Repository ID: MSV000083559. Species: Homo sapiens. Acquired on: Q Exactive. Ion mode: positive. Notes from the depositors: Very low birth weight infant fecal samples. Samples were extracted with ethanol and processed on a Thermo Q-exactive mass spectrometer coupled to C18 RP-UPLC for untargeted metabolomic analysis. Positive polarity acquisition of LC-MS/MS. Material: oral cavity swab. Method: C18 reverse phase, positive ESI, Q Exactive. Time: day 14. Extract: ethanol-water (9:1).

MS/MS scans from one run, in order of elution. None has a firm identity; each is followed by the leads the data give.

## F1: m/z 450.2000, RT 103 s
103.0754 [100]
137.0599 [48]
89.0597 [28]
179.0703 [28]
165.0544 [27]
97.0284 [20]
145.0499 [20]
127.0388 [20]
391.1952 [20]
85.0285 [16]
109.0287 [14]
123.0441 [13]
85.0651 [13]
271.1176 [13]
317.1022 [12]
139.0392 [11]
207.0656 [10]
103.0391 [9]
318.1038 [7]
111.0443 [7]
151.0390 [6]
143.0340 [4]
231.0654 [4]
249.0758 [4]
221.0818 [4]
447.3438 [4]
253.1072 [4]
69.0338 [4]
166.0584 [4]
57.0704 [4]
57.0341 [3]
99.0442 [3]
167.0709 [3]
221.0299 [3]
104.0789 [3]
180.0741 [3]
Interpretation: By mass alone: 139.0392 C7H7O3+, 111.0443 C6H7O2+, 109.0287 C6H5O2+, 103.0391 C4H7O3+, 89.0597 C4H9O2+, 85.0651 C5H9O+, 85.0285 C4H5O2+. Often a marker: 89.0597 (polyethylene glycol unit); isomers are possible.

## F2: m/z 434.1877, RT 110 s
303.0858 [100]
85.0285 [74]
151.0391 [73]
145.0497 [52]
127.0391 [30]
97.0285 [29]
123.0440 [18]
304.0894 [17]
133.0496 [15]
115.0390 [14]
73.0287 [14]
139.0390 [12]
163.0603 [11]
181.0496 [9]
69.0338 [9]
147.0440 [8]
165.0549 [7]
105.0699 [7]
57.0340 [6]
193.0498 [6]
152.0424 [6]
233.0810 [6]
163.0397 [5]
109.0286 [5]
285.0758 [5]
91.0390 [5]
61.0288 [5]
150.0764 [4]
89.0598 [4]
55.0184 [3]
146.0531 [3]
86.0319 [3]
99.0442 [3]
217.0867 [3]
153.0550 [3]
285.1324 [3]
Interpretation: By mass alone: 115.0390 C5H7O3+, 109.0286 C6H5O2+, 105.0699 C8H9+, 97.0285 C5H5O2+, 85.0285 C4H5O2+, 73.0287 C3H5O2+, 69.0338 C4H5O+, 57.0340 C3H5O+.

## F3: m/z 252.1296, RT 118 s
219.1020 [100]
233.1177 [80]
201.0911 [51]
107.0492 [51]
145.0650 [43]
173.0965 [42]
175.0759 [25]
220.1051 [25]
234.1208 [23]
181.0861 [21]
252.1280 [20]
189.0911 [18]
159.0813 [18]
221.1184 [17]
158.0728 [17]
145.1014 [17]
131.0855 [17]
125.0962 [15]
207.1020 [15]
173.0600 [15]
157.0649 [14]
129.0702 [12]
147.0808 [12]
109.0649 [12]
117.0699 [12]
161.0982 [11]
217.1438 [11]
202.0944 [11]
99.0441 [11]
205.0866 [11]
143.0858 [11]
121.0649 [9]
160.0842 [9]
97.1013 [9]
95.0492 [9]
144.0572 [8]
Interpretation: Not annotated.

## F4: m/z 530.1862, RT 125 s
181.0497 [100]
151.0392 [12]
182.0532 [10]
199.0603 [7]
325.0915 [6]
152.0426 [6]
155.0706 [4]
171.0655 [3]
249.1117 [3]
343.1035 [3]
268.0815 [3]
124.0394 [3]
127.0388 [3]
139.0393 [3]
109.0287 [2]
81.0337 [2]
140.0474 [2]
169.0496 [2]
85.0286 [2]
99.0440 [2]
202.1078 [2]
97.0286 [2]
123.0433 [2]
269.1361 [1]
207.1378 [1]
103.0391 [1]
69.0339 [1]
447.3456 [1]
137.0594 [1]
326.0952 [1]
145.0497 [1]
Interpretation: Tentatively COc1cc(C(=O)OCC2OC(Oc3cc(O)c(OC)c(OC)c3)C(O)C(O)C2O)cc(OC)c1O or a related isomer (C23H28O13, [M+NH4]+). Likely class: Tannins.
Fragment ions: 151.0392 = C8H7O3+ | 155.0706 = C8H11O3+ | 181.0497 = C9H9O4+ | 199.0603 = C9H11O5+ | 325.0915 = C15H17O8+

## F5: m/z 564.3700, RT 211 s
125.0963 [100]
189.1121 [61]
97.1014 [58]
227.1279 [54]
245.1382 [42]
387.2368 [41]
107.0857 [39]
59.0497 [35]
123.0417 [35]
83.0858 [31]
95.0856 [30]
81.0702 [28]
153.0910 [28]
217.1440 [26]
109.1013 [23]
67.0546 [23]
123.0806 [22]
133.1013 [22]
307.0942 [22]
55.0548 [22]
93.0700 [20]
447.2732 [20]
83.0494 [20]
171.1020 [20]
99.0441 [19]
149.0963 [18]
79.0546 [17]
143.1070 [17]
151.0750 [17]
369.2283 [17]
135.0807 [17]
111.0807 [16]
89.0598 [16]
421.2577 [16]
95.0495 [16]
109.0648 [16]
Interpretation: By mass alone: 171.1020 C9H15O3+, 149.0963 C10H13O+, 143.1070 C8H15O2+, 135.0807 C9H11O+, 133.1013 C10H13+, 125.0963 C8H13O+, 123.0806 C8H11O+, 111.0807 C7H11O+, 109.1013 C8H13+, 107.0857 C8H11+, 99.0441 C5H7O2+, 97.1014 C7H13+, 95.0856 C7H11+, 95.0495 C6H7O+, 93.0700 C7H9+, 89.0598 C4H9O2+, 83.0858 C6H11+, 83.0494 C5H7O+, 81.0702 C6H9+, 79.0546 C6H7+, 67.0546 C5H7+, 59.0497 C3H7O+, 55.0548 C4H7+. Often a marker: 89.0598 (polyethylene glycol unit); isomers are possible.

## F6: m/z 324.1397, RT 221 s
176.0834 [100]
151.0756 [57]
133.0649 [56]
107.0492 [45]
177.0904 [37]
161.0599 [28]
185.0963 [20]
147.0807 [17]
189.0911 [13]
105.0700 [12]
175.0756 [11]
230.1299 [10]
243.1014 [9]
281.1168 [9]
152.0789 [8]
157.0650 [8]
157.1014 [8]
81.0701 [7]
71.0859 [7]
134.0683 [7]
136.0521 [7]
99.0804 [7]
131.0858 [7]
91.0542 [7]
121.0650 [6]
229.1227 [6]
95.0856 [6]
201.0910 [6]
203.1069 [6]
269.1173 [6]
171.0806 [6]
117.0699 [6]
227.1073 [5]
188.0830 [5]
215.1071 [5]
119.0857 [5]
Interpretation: By mass alone: 157.1014 C12H13+, 131.0858 C10H11+, 121.0650 C8H9O+, 117.0699 C9H9+, 107.0492 C7H7O+, 105.0700 C8H9+, 95.0856 C7H11+, 91.0542 C7H7+, 81.0701 C6H9+, 71.0859 C5H11+.

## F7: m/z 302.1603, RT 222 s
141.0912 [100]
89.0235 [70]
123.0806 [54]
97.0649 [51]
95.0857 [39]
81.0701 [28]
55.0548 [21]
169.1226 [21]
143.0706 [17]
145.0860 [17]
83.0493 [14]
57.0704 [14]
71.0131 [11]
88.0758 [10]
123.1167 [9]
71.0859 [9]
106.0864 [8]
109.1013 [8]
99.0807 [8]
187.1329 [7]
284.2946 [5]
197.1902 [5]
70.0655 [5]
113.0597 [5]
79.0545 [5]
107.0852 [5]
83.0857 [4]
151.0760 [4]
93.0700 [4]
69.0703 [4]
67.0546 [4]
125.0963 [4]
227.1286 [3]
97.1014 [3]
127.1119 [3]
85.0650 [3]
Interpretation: Best ion formula, uncertain: C14H24NO6+.
Fragment ions: 55.0548 = C4H7+ | 57.0704 = C4H9+ | 69.0703 = C5H9+ | 71.0131 = C3H3O2+ | 71.0859 = C5H11+ | 79.0545 = C6H7+ | 81.0701 = C6H9+ | 83.0493 = C5H7O+ | 83.0857 = C6H11+ | 89.0235 = C3H5O3+ | 93.0700 = C7H9+ | 95.0857 = C7H11+ | 97.0649 = C6H9O+ | 99.0807 = C6H11O+ | 107.0852 = C8H11+ | 109.1013 = C8H13+ | 113.0597 = C6H9O2+ | 123.0806 = C8H11O+ | 123.1167 = C9H15+ | 141.0912 = C8H13O2+ | 143.0706 = C7H11O3+ | 145.0860 = C7H13O3+ | 151.0760 = C9H11O2+ | 169.1226 = C10H17O2+ | 187.1329 = C10H19O3+

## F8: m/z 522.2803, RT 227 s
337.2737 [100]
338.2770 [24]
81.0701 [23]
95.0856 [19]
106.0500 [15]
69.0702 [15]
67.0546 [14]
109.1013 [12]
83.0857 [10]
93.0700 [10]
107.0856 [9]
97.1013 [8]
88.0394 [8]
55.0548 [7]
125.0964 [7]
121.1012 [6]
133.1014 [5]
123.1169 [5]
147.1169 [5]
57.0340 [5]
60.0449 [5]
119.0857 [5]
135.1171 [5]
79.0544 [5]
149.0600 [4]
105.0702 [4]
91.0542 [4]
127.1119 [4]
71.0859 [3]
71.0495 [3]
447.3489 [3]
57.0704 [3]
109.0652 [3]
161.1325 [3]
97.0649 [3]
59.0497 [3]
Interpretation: Likely the lipid LPS 18:2 (C24H44NO9P, [M+H]+).
Fragment ions: 55.0548 = C4H7+ | 57.0340 = C3H5O+ | 60.0449 = C2H6NO+ | 67.0546 = C5H7+ | 69.0702 = C5H9+ | 79.0544 = C6H7+ | 81.0701 = C6H9+ | 83.0857 = C6H11+ | 88.0394 = C3H6NO2+ | 91.0542 = C7H7+ | 93.0700 = C7H9+ | 95.0856 = C7H11+ | 97.1013 = C7H13+ | 105.0702 = C8H9+ | 106.0500 = C3H8NO3+ | 107.0856 = C8H11+ | 109.1013 = C8H13+ | 119.0857 = C9H11+ | 121.1012 = C9H13+ | 123.1169 = C9H15+ | 125.0964 = C8H13O+ | 133.1014 = C10H13+ | 135.1171 = C10H15+ | 147.1169 = C11H15+ | 149.0600 = C9H9O2+ | 337.2737 = C21H37O3+
